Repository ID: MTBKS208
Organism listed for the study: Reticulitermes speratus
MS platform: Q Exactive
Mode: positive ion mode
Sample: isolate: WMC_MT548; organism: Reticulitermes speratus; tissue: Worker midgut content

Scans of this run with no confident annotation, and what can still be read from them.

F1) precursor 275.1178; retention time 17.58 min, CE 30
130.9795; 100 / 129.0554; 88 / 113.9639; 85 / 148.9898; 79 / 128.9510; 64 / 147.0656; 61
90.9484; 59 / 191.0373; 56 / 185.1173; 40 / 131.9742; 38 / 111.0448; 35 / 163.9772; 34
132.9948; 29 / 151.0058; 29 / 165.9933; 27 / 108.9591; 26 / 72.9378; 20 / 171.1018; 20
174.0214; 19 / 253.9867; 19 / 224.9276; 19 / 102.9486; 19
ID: Reads as iron adduct ion (FeC11H25NO3+). Confidence 0.91.

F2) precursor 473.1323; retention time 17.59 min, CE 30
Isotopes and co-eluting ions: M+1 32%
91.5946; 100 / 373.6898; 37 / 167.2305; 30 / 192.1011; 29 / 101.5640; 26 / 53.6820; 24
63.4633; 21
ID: Composition C21H26KN2O8+; not identified further. This ion alone may not settle the call. Much of the strong signal is not assigned to this ion.

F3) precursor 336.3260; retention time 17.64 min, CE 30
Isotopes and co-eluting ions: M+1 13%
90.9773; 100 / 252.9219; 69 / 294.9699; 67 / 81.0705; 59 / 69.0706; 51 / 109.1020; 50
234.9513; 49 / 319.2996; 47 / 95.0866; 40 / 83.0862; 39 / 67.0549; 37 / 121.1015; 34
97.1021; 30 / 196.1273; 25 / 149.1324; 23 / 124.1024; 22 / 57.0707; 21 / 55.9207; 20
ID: Ion formula probably C22H42NO+. Confidence 0.74.
Assigned peaks: 57.0707: C4H9+ | 67.0549: C5H7+ | 69.0706: C5H9+ | 81.0705: C6H9+ | 83.0862: C6H11+ | 95.0866: C7H11+ | 97.1021: C7H13+ | 109.1020: C8H13+ | 121.1015: C9H13+ | 149.1324: C11H17+ | 319.2996: C22H39O+

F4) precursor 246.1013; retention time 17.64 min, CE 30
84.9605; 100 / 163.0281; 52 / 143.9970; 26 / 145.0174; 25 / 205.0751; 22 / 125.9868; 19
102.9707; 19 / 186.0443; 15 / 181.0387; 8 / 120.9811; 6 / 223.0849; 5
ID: Reads as calcium adduct ion (CaC9H20NO4+). Confidence 0.85.

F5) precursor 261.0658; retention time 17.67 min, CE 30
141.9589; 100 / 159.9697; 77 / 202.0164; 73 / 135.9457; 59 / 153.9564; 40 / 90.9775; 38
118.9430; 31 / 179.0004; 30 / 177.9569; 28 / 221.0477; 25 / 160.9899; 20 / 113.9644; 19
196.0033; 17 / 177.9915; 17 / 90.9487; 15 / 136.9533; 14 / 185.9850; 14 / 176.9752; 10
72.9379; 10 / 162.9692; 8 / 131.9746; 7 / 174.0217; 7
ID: Reads as iron adduct ion (FeC9H19NO4+). Confidence 0.83.

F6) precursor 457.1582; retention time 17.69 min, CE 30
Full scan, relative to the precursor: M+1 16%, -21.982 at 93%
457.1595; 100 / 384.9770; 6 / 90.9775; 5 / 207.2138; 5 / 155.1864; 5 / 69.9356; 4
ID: Composition C21H26N2NaO8+; not identified further. This ion alone may not settle the call.

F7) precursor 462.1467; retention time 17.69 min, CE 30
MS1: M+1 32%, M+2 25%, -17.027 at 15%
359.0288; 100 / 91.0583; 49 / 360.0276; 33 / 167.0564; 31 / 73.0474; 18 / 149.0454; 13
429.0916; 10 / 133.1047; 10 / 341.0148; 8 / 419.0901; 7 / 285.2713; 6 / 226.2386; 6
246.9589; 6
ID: Likely siloxane background ion. Confidence 0.95.

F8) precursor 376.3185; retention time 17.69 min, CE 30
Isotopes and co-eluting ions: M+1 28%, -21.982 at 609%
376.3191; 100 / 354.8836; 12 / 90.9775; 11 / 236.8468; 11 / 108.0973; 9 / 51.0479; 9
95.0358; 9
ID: Composition C22H43NNaO2+; not identified further. This ion alone may not settle the call.
